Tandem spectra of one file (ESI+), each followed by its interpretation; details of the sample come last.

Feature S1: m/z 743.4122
strong (>30%): 182.1180 [C10H16NO2+] 251.1436 [C18H19O+] 432.2542 [C28H34NO3+]
medium (5-30%): 145.1014 [C11H13+] 147.1171 [C11H15+] 157.1016 [C12H13+] 159.1171 [C12H15+] 209.1329 [C16H17+] 223.1486 [C17H19+] 234.1129 [C13H16NO3+] 268.1699 [C18H22NO+] 382.2384 [C24H32NO3+] 449.2809 [C28H37N2O3+] 563.3492 [C34H47N2O5+]
-> Tentatively CC(C=CC=CC=CCNC(=O)C(CC(C)C)OC1OC(CO)C(O)C(O)C1O)=CC=CC=C(C)C(O)CC(=O)NC(C)=CC=CC=CC(C)C(=O)O or a related isomer (C40H58N2O11, [M+H]+). (p = 0.52). Retention time: 5.7 min.
Chance of each structure for C40H58N2O11 [M+H]+: CC(C=CC=CC=CCNC(=O)C(CC(C)C)OC1OC(CO)C(O)C(O)C1O)=CC=CC=C(C)C(O)CC(=O)NC(C)=CC=CC=CC(C)C(=O)O (35%) | CC(C=CC=CC=CCNC(=O)C(O)CC(C)C)=CC=CC=C(C)C(O)CC(=O)NC(C)=CC=CC=CC(C)C(=O)OC1OC(CO)C(O)C(O)C1O (8%) | something else (57%)

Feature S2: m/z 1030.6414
strong (>30%): 1030.6398 [C51H89N7NaO13+ precursor]
weak (<5%): 200.0381 309.3658 317.7325 414.1000 433.1043 481.6570 541.2632 707.4315 786.4636 862.4494 917.5536 1002.6440 [C50H89N7NaO12+ (CO lost)]
-> Tentatively Surfactin A, CC(C)CCCCCCCC1CC(=O)NC(CCC(=O)O)C(=O)NC(CC(C)C)C(=O)NC(CC(C)C)C(=O)NC(C(C)C)C(=O)NC(CC(=O)O)C(=O)NC(CC(C)C)C(=O)NC(CC(C)C)C(=O)O1 or a related isomer (C51H89N7O13, [M+Na]+). (p = 0.57). Retention time: 8.4 min.
Chance of each structure for C51H89N7O13 [M+Na]+: Surfactin A, CC(C)CCCCCCCC1CC(=O)NC(CCC(=O)O)C(=O)NC(CC(C)C)C(=O)NC(CC(C)C)C(=O)NC(C(C)C)C(=O)NC(CC(=O)O)C(=O)NC(CC(C)C)C(=O)NC(CC(C)C)C(=O)O1 (38%) | CCC(C)CCCCCCC1CC(=O)NC(CCC(=O)O)C(=O)NC(CC(C)C)C(=O)NC(CC(C)C)C(=O)NC(C(C)C)C(=O)NC(CC(=O)O)C(=O)NC(CC(C)C)C(=O)NC(CC(C)C)C(=O)O1 (5%) | something else (57%)

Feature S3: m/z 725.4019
strong (>30%): 145.1014 [C11H13+] 182.1179 [C10H16NO2+] 223.1486 [C17H19+] 234.1131 [C13H16NO3+] 251.1435 [C18H19O+] 432.2542 [C28H34NO3+] 449.2804 [C28H37N2O3+]
medium (5-30%): 131.0858 [C10H11+] 143.0859 [C11H11+] 209.1330 [C16H17+] 260.1288 [C15H18NO3+] 266.1544 [C18H20NO+] 382.2376 [C24H32NO3+] 563.3495 [C34H47N2O5+]
-> Ion C40H57N2O10+, likely [M+H]+ of C40H56N2O10; structure open. (p = 0.76). Retention time: 5.7 min.

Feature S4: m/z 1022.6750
strong (>30%): 199.1805 [C11H23N2O+] 227.1757 [C12H23N2O2+] 324.2173 [C18H30NO4+] 342.2029 [C16H28N3O5+] 342.2281 [C18H32NO5+] 409.2827 437.3019 455.2863 455.3128 568.3961 699.4670
medium (5-30%): 201.1238 [C9H17N2O3+] 229.1191 340.2603 [C18H34N3O3+]
-> Tentatively [Leu4]Surfactin, CC(C)CCCCCCCC1CC(=O)NC(CCC(=O)O)C(=O)NC(CC(C)C)C(=O)NC(CC(C)C)C(=O)NC(CC(C)C)C(=O)NC(CC(=O)O)C(=O)NC(CC(C)C)C(=O)NC(CC(C)C)C(=O)O1 or a related isomer (C52H91N7O13, [M+H]+). (p = 0.52). Retention time: 8.3 min.

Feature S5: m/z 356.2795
strong (>30%): 106.0500 [C3H8NO3+] 120.0657
medium (5-30%): 102.0551 [C4H8NO2+] 338.2696 [C20H36NO3+ (H2O lost)]
weak (<5%): 101.0599 109.1011 111.0808 121.0688 121.1012 123.0806 135.1168 209.0785 309.9001 356.2800 [C20H38NO4+ precursor]
-> Likely the lipid FA 17:1 amide of serine (C20H37NO4, [M+H]+). (p = 0.80). Retention time: 6.2 min.

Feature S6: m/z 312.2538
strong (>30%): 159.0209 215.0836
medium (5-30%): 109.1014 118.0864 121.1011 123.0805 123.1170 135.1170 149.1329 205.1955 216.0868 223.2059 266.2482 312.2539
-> Small ions: 149.1329 C11H17+, 135.1170 C10H15+, 123.1170 C9H15+, 123.0805 C8H11O+, 121.1011 C9H13+, 118.0864 C5H12NO2+, 109.1014 C8H13+. Retention time: 5.8 min.

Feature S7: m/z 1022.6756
strong (>30%): 199.1805 [C11H23N2O+] 227.1756 [C12H23N2O2+] 229.1185 [C10H17N2O4+] 328.1869 [C15H26N3O5+] 352.2485 [C20H34NO4+] 370.2591 [C20H36NO5+] 395.2656 441.2711 465.3329 483.3433 596.4276 671.4343
medium (5-30%): 201.1234 [C9H17N2O3+] 342.2027 [C16H28N3O5+]
-> [M+H]+ of C52H91N7O13; probably Surfactin B, CC(C)CCCCCCCCC1CC(=O)NC(CCC(=O)O)C(=O)NC(CC(C)C)C(=O)NC(CC(C)C)C(=O)NC(C(C)C)C(=O)NC(CC(=O)O)C(=O)NC(CC(C)C)C(=O)NC(CC(C)C)C(=O)O1 or a near isomer. This scan alone may not settle the call. (p = 0.86). Retention time: 8.5 min.
Chance of each structure for C52H91N7O13 [M+H]+: Surfactin, CCCCCCCCCCCC1CC(=O)NC(CCC(=O)O)C(=O)NC(CC(C)C)C(=O)NC(CC(C)C)C(=O)NC(C(C)C)C(=O)NC(CC(=O)O)C(=O)NC(CC(C)C)C(=O)NC(CC(C)C)C(=O)O1 (6%) | Surfactin B, CC(C)CCCCCCCCC1CC(=O)NC(CCC(=O)O)C(=O)NC(CC(C)C)C(=O)NC(CC(C)C)C(=O)NC(C(C)C)C(=O)NC(CC(=O)O)C(=O)NC(CC(C)C)C(=O)NC(CC(C)C)C(=O)O1 (6%) | CCC(C)C1NC(=O)C(CC(C)C)NC(=O)C(CC(=O)O)NC(=O)C(C(C)C)NC(=O)C(CC(C)C)NC(=O)C(CC(C)C)NC(=O)C(CCC(=O)O)NC(=O)CC(CCCCCCCCC(C)C)OC1=O (3%) | something else (85%)

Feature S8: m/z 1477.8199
strong (>30%): 994.4908 1477.8220 [C73H113N12O20+ precursor]
medium (5-30%): 226.1189 [C10H16N3O3+] 389.1816 895.4232 966.4935 977.4632 1108.5736 1343.7129 1378.7504 [C68H104N11O19+ (C5H9NO lost)] 1442.7878 [C73H108N11O19+ (H2O + NH3 lost)] 1449.8169 1459.7947 1460.7968 [C73H110N11O20+ (NH3 lost)]
-> Ion C73H113N12O20+, likely [M+H]+ of C73H112N12O20; structure open. Likely class: Peptidomimetics. (p = 0.75). Retention time: 6.7 min.
Chance of each structure for C73H112N12O20 [M+H]+: SNA-60-367-4, CCC1NC(=O)C(CCC(=O)O)NC(=O)C(C(C)O)NC(=O)C(NC(=O)C(CCCN)NC(=O)C(CCC(=O)O)NC(=O)CC(O)CCCCCCCCCCC(C)C)Cc2ccc(cc2)OC(=O)C(C(C)CC)NC(=O)C(Cc2ccc(O)cc2)NC(=O)C(CCC(N)=O)NC(=O)C2CCCN2C1=O (19%) | CCC(C)CCCCCCCCCCC(O)CC(=O)NC(CCC(=O)O)C(=O)NC(CCCN)C(=O)NC1Cc2ccc(cc2)OC(=O)C(C(C)CC)NC(=O)C(Cc2ccc(O)cc2)NC(=O)C(CCC(N)=O)NC(=O)C2CCCN2C(=O)C(C)NC(=O)C(CCC(=O)O)NC(=O)C(C(C)O)NC1=O (18%) | CCC(C)CCCCCCCCCCC(O)CC(=O)NC(CCC(=O)O)C(=O)NC(CCCN)C(=O)NC1Cc2ccc(cc2)OC(=O)C(C(C)C)NC(=O)C(Cc2ccc(O)cc2)NC(=O)C(CCC(N)=O)NC(=O)C2CCCN2C(=O)C(CC)NC(=O)C(CCC(=O)O)NC(=O)C(C(C)O)NC1=O (3%) | something else (60%)

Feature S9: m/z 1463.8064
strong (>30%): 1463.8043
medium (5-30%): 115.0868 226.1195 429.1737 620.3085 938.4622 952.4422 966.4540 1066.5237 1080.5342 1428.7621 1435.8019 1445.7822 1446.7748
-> [M+H]+ of C72H110N12O20; probably Plipistatin, CCCCCCCCCCCCCC(O)CC(=O)NC(CCC(=O)O)C(=O)NC(CCCN)C(=O)NC1Cc2ccc(cc2)OC(=O)C(C(C)CC)NC(=O)C(Cc2ccc(O)cc2)NC(=O)C(CCC(N)=O)NC(=O)C2CCCN2C(=O)C(C)NC(=O)C(CCC(=O)O)NC(=O)C(C(C)O)NC1=O or a near isomer. Retention time: 6.8 min.

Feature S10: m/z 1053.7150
strong (>30%): 227.1757 [C12H23N2O2+] 328.1870 [C15H26N3O5+] 352.2486 [C20H34NO4+] 370.2589 [C20H36NO5+] 441.2712 465.3331 483.3436 554.3550 596.4276 685.4506
medium (5-30%): 199.1805 [C11H23N2O+] 342.2029 [C16H28N3O5+] 395.2659 578.4165
-> [M+NH4]+ of C53H93N7O13; probably Surfactin C, CC(C)CCCCCCCCCC1CC(O)=NC(CCC(=O)O)C(O)=NC(CC(C)C)C(O)=NC(CC(C)C)C(O)=NC(C(C)C)C(O)=NC(CC(=O)O)C(O)=NC(CC(C)C)C(O)=NC(CC(C)C)C(=O)O1 or a near isomer. (p = 0.74). Retention time: 8.5 min.

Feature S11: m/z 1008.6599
strong (>30%): 227.1756 [C12H23N2O2+] 324.2173 [C18H30NO4+] 437.3016 441.2715 [C21H37N4O6+]
medium (5-30%): 199.1806 [C11H23N2O+] 229.1190 326.2438 [C17H32N3O3+] 328.1874 342.2028 [C16H28N3O5+] 360.2137 438.3051 550.3850 554.3564 685.4520
-> [M+H]+ of C51H89N7O13; probably Surfactin A, CC(C)CCCCCCCC1CC(=O)NC(CCC(=O)O)C(=O)NC(CC(C)C)C(=O)NC(CC(C)C)C(=O)NC(C(C)C)C(=O)NC(CC(=O)O)C(=O)NC(CC(C)C)C(=O)NC(CC(C)C)C(=O)O1 or a near isomer. This scan alone may not settle the call. (p = 0.82). Retention time: 8.0 min.
Chance of each structure for C51H89N7O13 [M+H]+: Surfactin A, CC(C)CCCCCCCC1CC(=O)NC(CCC(=O)O)C(=O)NC(CC(C)C)C(=O)NC(CC(C)C)C(=O)NC(C(C)C)C(=O)NC(CC(=O)O)C(=O)NC(CC(C)C)C(=O)NC(CC(C)C)C(=O)O1 (11%) | CCC(C)CCCCCCC1CC(=O)NC(CCC(=O)O)C(=O)NC(CC(C)C)C(=O)NC(CC(C)C)C(=O)NC(C(C)C)C(=O)NC(CC(=O)O)C(=O)NC(CC(C)C)C(=O)NC(CC(C)C)C(=O)O1 (6%) | CCC(C)C1NC(=O)C(CC(C)C)NC(=O)C(CC(=O)O)NC(=O)C(C(C)C)NC(=O)C(CC(C)C)NC(=O)C(CC(C)C)NC(=O)C(CCC(=O)O)NC(=O)CC(CCCCCCCC(C)C)OC1=O (4%) | something else (79%)

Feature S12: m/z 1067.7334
strong (>30%): 227.1758 [C12H23N2O2+] 328.1873 [C15H26N3O5+] 338.2329 [C19H32NO4+] 356.2436 [C19H34NO5+] 441.2711 451.3171 469.3278 582.4120 685.4502
medium (5-30%): 342.2031 395.2655 554.3552 564.4016 1049.6321
-> Tentatively CCC(C)CCCCCCCCCC1CC(=O)NC(CC(=O)O)C(=O)NC(CC(C)C)C(=O)NC(CC(C)C)C(=O)NC(C(C)C)C(=O)NC(CCC(=O)O)C(=O)NC(CC(C)C)C(=O)NC(CC(C)C)C(=O)O1 or a related isomer (C54H95N7O13, [M+NH4]+). Likely class: Peptidomimetics. (p = 0.52). Retention time: 8.4 min.

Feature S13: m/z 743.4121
strong (>30%): 182.1178 [C10H16NO2+] 251.1434 [C18H19O+] 432.2539 [C28H34NO3+]
medium (5-30%): 145.1013 [C11H13+] 147.1170 [C11H15+] 157.1014 [C12H13+] 159.1171 [C12H15+] 209.1331 [C16H17+] 223.1485 [C17H19+] 234.1128 [C13H16NO3+] 260.1287 [C15H18NO3+] 268.1700 [C18H22NO+] 382.2383 [C24H32NO3+] 449.2804 [C28H37N2O3+]
-> Tentatively CC(C=CC=CC=CCNC(=O)C(CC(C)C)OC1OC(CO)C(O)C(O)C1O)=CC=CC=C(C)C(O)CC(=O)NC(C)=CC=CC=CC(C)C(=O)O or a related isomer (C40H58N2O11, [M+H]+). (p = 0.52). Retention time: 5.8 min.
Chance of each structure for C40H58N2O11 [M+H]+: CC(C=CC=CC=CCNC(=O)C(CC(C)C)OC1OC(CO)C(O)C(O)C1O)=CC=CC=C(C)C(O)CC(=O)NC(C)=CC=CC=CC(C)C(=O)O (35%) | CC(C=CC=CC=CCNC(=O)C(O)CC(C)C)=CC=CC=C(C)C(O)CC(=O)NC(C)=CC=CC=CC(C)C(=O)OC1OC(CO)C(O)C(O)C1O (8%) | something else (57%)

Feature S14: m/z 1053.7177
strong (>30%): 227.1758 [C12H23N2O2+] 324.2173 [C18H30NO4+] 328.1869 [C15H26N3O5+] 342.2284 437.3015 441.2712 455.3128 568.3986 685.4503
medium (5-30%): 342.2034 395.2655 423.2603 550.3860 554.3539
-> Tentatively Pumilacidin B, CC(C)CCCCCCCCCC1CC(=O)NC(CCC(=O)O)C(=O)NC(CC(C)C)C(=O)NC(CC(C)C)C(=O)NC(CC(C)C)C(=O)NC(CC(=O)O)C(=O)NC(CC(C)C)C(=O)NC(C(C)C)C(=O)O1 or a related isomer (C53H93N7O13, [M+NH4]+). Likely class: Peptidomimetics. (p = 0.52). Retention time: 8.2 min.

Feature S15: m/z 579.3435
strong (>30%): 182.1178 [C10H16NO2+] 267.1385 [C18H19O2+]
medium (5-30%): 123.0805 [C8H11O+] 135.0443 [C8H7O2+] 136.1123 [C9H14N+] 145.1013 [C11H13+] 197.1326 [C15H17+] 221.1325 [C17H17+] 225.1276 [C16H17O+] 239.1441 [C17H19O+] 249.1283 [C18H17O+] 284.1644 [C18H22NO2+] 356.2227 [C22H30NO3+] 398.2335 [C24H32NO4+]
-> Best ion formula, uncertain: C34H47N2O6+. (p = 0.81). Retention time: 5.6 min.

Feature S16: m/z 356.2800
strong (>30%): 106.0500 [C3H8NO3+] 120.0657
medium (5-30%): 102.0551 [C4H8NO2+] 338.2696 [C20H36NO3+ (H2O lost)] 356.2802 [C20H38NO4+ precursor]
weak (<5%): 107.0534 109.1014 121.0691 121.1014 123.1170 135.1170 237.2218 251.2376 310.2744
-> Likely the lipid FA 17:1 amide of serine (C20H37NO4, [M+H]+). (p = 0.82). Retention time: 6.1 min.

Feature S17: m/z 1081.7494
strong (>30%): 227.1756 [C12H23N2O2+] 328.1870 [C15H26N3O5+] 352.2486 [C20H34NO4+] 370.2592 [C20H36NO5+] 441.2712 465.3329 483.3434 596.4279 685.4503
medium (5-30%): 229.1185 [C10H17N2O4+] 342.2028 [C16H28N3O5+] 395.2657 554.3553 578.4168
-> Best ion formula, uncertain: C55H101N8O13+. (p = 0.69). Retention time: 8.5 min.

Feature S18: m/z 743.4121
strong (>30%): 182.1179 [C10H16NO2+] 223.1488 [C17H19+] 251.1434 [C18H19O+] 432.2537 [C28H34NO3+] 449.2805 [C28H37N2O3+]
medium (5-30%): 145.1015 [C11H13+] 147.1172 [C11H15+] 209.1328 [C16H17+] 234.1132 [C13H16NO3+] 260.1286 [C15H18NO3+] 268.1697 [C18H22NO+] 286.1444 [C17H20NO3+] 382.2588 [C21H36NO5+] 383.2610 [C28H33N+•]
-> Tentatively CC(C=CC=CC=CCNC(=O)C(CC(C)C)OC1OC(CO)C(O)C(O)C1O)=CC=CC=C(C)C(O)CC(=O)NC(C)=CC=CC=CC(C)C(=O)O or a related isomer (C40H58N2O11, [M+H]+). (p = 0.52). Retention time: 5.7 min.
Chance of each structure for C40H58N2O11 [M+H]+: CC(C=CC=CC=CCNC(=O)C(CC(C)C)OC1OC(CO)C(O)C(O)C1O)=CC=CC=C(C)C(O)CC(=O)NC(C)=CC=CC=CC(C)C(=O)O (35%) | CC(C=CC=CC=CCNC(=O)C(O)CC(C)C)=CC=CC=C(C)C(O)CC(=O)NC(C)=CC=CC=CC(C)C(=O)OC1OC(CO)C(O)C(O)C1O (8%) | something else (57%)

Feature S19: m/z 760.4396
strong (>30%): 182.1179 [C10H16NO2+] 251.1435 [C18H19O+] 432.2539 [C28H34NO3+]
medium (5-30%): 145.1015 [C11H13+] 147.1171 [C11H15+] 184.1335 [C10H18NO2+] 209.1329 [C16H17+] 223.1485 [C17H19+] 234.1129 [C13H16NO3+] 260.1288 [C15H18NO3+] 268.1698 [C18H22NO+] 382.2386 [C24H32NO3+] 449.2806 [C28H37N2O3+] 563.3488 [C34H47N2O5+]
-> Tentatively CC(C=CC=CC=CCNC(=O)C(CC(C)C)OC1OC(CO)C(O)C(O)C1O)=CC=CC=C(C)C(O)CC(=O)NC(C)=CC=CC=CC(C)C(=O)O or a related isomer (C40H58N2O11, [M+NH4]+). (p = 0.51). Retention time: 5.8 min.
Chance of each structure for C40H58N2O11 [M+NH4]+: CC(C=CC=CC=CCNC(=O)C(CC(C)C)OC1OC(CO)C(O)C(O)C1O)=CC=CC=C(C)C(O)CC(=O)NC(C)=CC=CC=CC(C)C(=O)O (10%) | something else (90%)

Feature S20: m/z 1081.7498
strong (>30%): 227.1756 [C12H23N2O2+] 352.2486 [C20H34NO4+] 370.2587 [C20H36NO5+] 441.2714 465.3326 483.3432 596.4276 685.4503
medium (5-30%): 229.1185 [C10H17N2O4+] 326.2442 [C17H32N3O3+] 328.1868 [C15H26N3O5+] 342.2028 [C16H28N3O5+] 395.2656 554.3555
-> Best ion formula, uncertain: C55H101N8O13+. (p = 0.69). Retention time: 8.5 min.

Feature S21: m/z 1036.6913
strong (>30%): 227.1757 [C12H23N2O2+] 352.2486 [C20H34NO4+] 441.2712 465.3328 685.4501
medium (5-30%): 199.1806 [C11H23N2O+] 229.1185 [C10H17N2O4+] 326.2441 [C17H32N3O3+] 328.1870 [C15H26N3O5+] 342.2027 [C16H28N3O5+] 395.2656 466.3360 554.3555 578.4169
-> Ion C53H94N7O13+, likely [M+H]+ of C53H93N7O13; structure open. (p = 0.95). Retention time: 8.3 min.
Chance of each structure for C53H93N7O13 [M+H]+: Surfactin C, CC(C)CCCCCCCCCC1CC(O)=NC(CCC(=O)O)C(O)=NC(CC(C)C)C(O)=NC(CC(C)C)C(O)=NC(C(C)C)C(O)=NC(CC(=O)O)C(O)=NC(CC(C)C)C(O)=NC(CC(C)C)C(=O)O1 (11%) | CCCCCCCCCCCCC1CC(=O)NC(CCC(=O)O)C(=O)NC(CC(C)C)C(=O)NC(CC(C)C)C(=O)NC(C(C)C)C(=O)NC(CC(=O)O)C(=O)NC(CC(C)C)C(=O)NC(CC(C)C)C(=O)O1 (11%) | CCC(C)CCCCCCCCC1CC(O)=NC(CCC(=O)O)C(O)=NC(CC(C)C)C(O)=NC(CC(C)C)C(O)=NC(C(C)C)C(O)=NC(CC(=O)O)C(O)=NC(CC(C)C)C(O)=NC(CC(C)C)C(=O)O1 (6%) | CC(C)CCCCCCCCCCC1OC(=O)C(CC(C)C)NC(=O)C(CC(C)C)NC(=O)C(CC(=O)O)NC(=O)C(C(C)C)NC(=O)C(CC(C)C)NC(=O)C(CC(C)C)NC(=O)C(CCC(=O)O)NC1=O (4%) | something else (68%)

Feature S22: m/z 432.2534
strong (>30%): 119.0858 [C9H11+] 182.1179 [C10H16NO2+] 209.1329 [C16H17+] 223.1486 [C17H19+] 251.1434 [C18H19O+] 432.2538 [C28H34NO3+ precursor]
medium (5-30%): 105.0701 [C8H9+] 123.0806 [C8H11O+] 131.0858 [C10H11+] 143.0858 [C11H11+] 145.1016 [C11H13+] 157.1016 [C12H13+] 180.1022 [C10H14NO2+] 181.1014 [C14H13+]
-> Best ion formula, uncertain: C28H34NO3+. (p = 0.79). Retention time: 6.7 min.

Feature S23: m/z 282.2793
strong (>30%): 247.2423 [C18H31+ (H2O + NH3 lost)] 265.2528 [C18H33O+ (NH3 lost)] 282.2794 [C18H36NO+ precursor]
medium (5-30%): 100.0758 [C5H10NO+] 109.1013 [C8H13+] 111.0806 [C7H11O+] 111.1169 [C8H15+] 114.0915 [C6H12NO+] 121.1013 [C9H13+] 128.1071 [C7H14NO+] 135.1169 [C10H15+] 149.1327 [C11H17+] 163.1483 177.1639
-> Tentatively the lipid FA 18:1 amide (C18H35NO, [M+H]+). (p = 0.53). Retention time: 8.3 min.

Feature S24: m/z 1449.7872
strong (>30%): 966.4581 1449.7909 [C71H109N12O20+ precursor]
medium (5-30%): 226.1193 [C10H16N3O3+] 389.1836 938.4581 949.4271 991.9024 1080.5376 1130.6489 1324.2341 1369.0648 1414.7477 [C71H104N11O19+ (H2O + NH3 lost)] 1421.7892 1431.7671
-> Best ion formula, uncertain: C71H109N12O20+. (p = 0.75). Retention time: 6.4 min.

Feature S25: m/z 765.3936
strong (>30%): 542.2731 [C28H41NNaO8+] 673.3318 765.3943 [C40H58N2NaO11+ precursor]
medium (5-30%): 448.2314 [C22H35NNaO7+] 450.2106 [C21H33NNaO8+] 492.2210 [C23H35NNaO9+] 540.2941 [C29H43NNaO7+] 543.2763 584.2834 [C30H43NNaO9+] 674.3341 747.3821 [C40H56N2NaO10+ (H2O lost)]
weak (<5%): 451.2136 603.3420 [C34H48N2NaO6+] 655.3203 [C33H48N2NaO10+]
-> Ion C40H58N2NaO11+, likely [M+Na]+ of C40H58N2O11; structure open. This ion alone may not settle the call. (p = 0.73). Retention time: 5.8 min.

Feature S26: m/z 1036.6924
strong (>30%): 199.1806 [C11H23N2O+] 227.1757 [C12H23N2O2+] 229.1186 [C10H17N2O4+] 328.1870 [C15H26N3O5+] 342.2029 [C16H28N3O5+] 352.2486 [C20H34NO4+] 370.2592 [C20H36NO5+] 441.2712 455.2870 465.3328 483.3434 596.4274 685.4504
medium (5-30%): 201.1235 [C9H17N2O3+]
-> Tentatively Pumilacidin B, CC(C)CCCCCCCCCC1CC(=O)NC(CCC(=O)O)C(=O)NC(CC(C)C)C(=O)NC(CC(C)C)C(=O)NC(CC(C)C)C(=O)NC(CC(=O)O)C(=O)NC(CC(C)C)C(=O)NC(C(C)C)C(=O)O1 or a related isomer (C53H93N7O13, [M+H]+). (p = 0.51). Retention time: 8.5 min.

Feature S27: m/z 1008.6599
strong (>30%): 199.1806 [C11H23N2O+] 227.1756 [C12H23N2O2+] 245.1862 [C12H25N2O3+] 324.2173 [C18H30NO4+] 328.1873 342.2029 [C16H28N3O5+] 342.2278 [C18H32NO5+] 413.2399 437.3018 441.2714 455.3122 568.3973 657.4189 685.4504
-> Tentatively Digyalipopeptide A, CC(C)CCCCCCCCCC1CC(=O)NC(CCC(=O)O)C(=O)NC(C(C)C)C(=O)NC(CC(=O)O)C(=O)NC(CC(C)C)C(=O)NC(C(C)C)C(=O)NC(CC(C)C)C(=O)NC(C(C)C)C(=O)O1 or a related isomer (C51H89N7O13, [M+H]+). (p = 0.52). Retention time: 8.3 min.

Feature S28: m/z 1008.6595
strong (>30%): 199.1808 [C11H23N2O+] 227.1756 [C12H23N2O2+] 229.1185 [C10H17N2O4+] 328.1865 [C15H26N3O5+] 338.2328 [C19H32NO4+] 356.2434 [C19H34NO5+] 395.2652 441.2711 451.3170 469.3280 671.4336
medium (5-30%): 342.2025 [C16H28N3O5+] 554.3546 582.4106
-> [M+H]+ of C51H89N7O13; probably Surfactin A, CC(C)CCCCCCCC1CC(=O)NC(CCC(=O)O)C(=O)NC(CC(C)C)C(=O)NC(CC(C)C)C(=O)NC(C(C)C)C(=O)NC(CC(=O)O)C(=O)NC(CC(C)C)C(=O)NC(CC(C)C)C(=O)O1 or a near isomer. This scan alone may not settle the call. (p = 0.81). Retention time: 8.4 min.
Chance of each structure for C51H89N7O13 [M+H]+: Surfactin A, CC(C)CCCCCCCC1CC(=O)NC(CCC(=O)O)C(=O)NC(CC(C)C)C(=O)NC(CC(C)C)C(=O)NC(C(C)C)C(=O)NC(CC(=O)O)C(=O)NC(CC(C)C)C(=O)NC(CC(C)C)C(=O)O1 (11%) | CCC(C)CCCCCCC1CC(=O)NC(CCC(=O)O)C(=O)NC(CC(C)C)C(=O)NC(CC(C)C)C(=O)NC(C(C)C)C(=O)NC(CC(=O)O)C(=O)NC(CC(C)C)C(=O)NC(CC(C)C)C(=O)O1 (6%) | CCC(C)C1NC(=O)C(CC(C)C)NC(=O)C(CC(=O)O)NC(=O)C(C(C)C)NC(=O)C(CC(C)C)NC(=O)C(CC(C)C)NC(=O)C(CCC(=O)O)NC(=O)CC(CCCCCCCC(C)C)OC1=O (4%) | something else (79%)

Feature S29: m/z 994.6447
strong (>30%): 199.1807 [C11H23N2O+] 227.1757 [C12H23N2O2+] 229.1186 [C10H17N2O4+] 310.2016 [C17H28NO4+] 328.1872 [C15H26N3O5+] 328.2122 [C17H30NO5+] 342.2029 [C16H28N3O5+] 395.2664 [C20H35N4O4+] 423.2859 441.2707 441.2970 554.3868 [C23H52N7O8+] 685.4502
medium (5-30%): 201.1236 [C9H17N2O3+]
-> Tentatively Lipopeptide NO, CC(C)CCCCCCC1CC(=O)NC(CCC(=O)O)C(=O)NC(CC(C)C)C(=O)NC(CC(C)C)C(=O)NC(C(C)C)C(=O)NC(CC(=O)O)C(=O)NC(CC(C)C)C(=O)NC(CC(C)C)C(=O)O1 or a related isomer (C50H87N7O13, [M+H]+). Likely class: Peptidomimetics. (p = 0.52). Retention time: 8.1 min.
Chance of each structure for C50H87N7O13 [M+H]+: CCCCCCCCCC1CC(=O)NC(CCC(=O)O)C(=O)NC(CC(C)C)C(=O)NC(CC(C)C)C(=O)NC(C(C)C)C(=O)NC(CC(=O)O)C(=O)NC(CC(C)C)C(=O)NC(CC(C)C)C(=O)O1 (10%) | Lipopeptide NO, CC(C)CCCCCCC1CC(=O)NC(CCC(=O)O)C(=O)NC(CC(C)C)C(=O)NC(CC(C)C)C(=O)NC(C(C)C)C(=O)NC(CC(=O)O)C(=O)NC(CC(C)C)C(=O)NC(CC(C)C)C(=O)O1 (8%) | something else (82%)

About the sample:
Organism: Bacillus sp. BK100
Instrument: Q Exactive
Study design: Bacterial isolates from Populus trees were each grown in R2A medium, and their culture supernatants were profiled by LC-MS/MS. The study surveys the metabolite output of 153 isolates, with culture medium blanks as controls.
Medium: R2A
Material: culture supernatant
Strain: Bacillus sp. BK100
Method: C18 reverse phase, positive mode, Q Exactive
Extract: methanol-water (1:1)
Title: Populus trees 153 microbial isolates
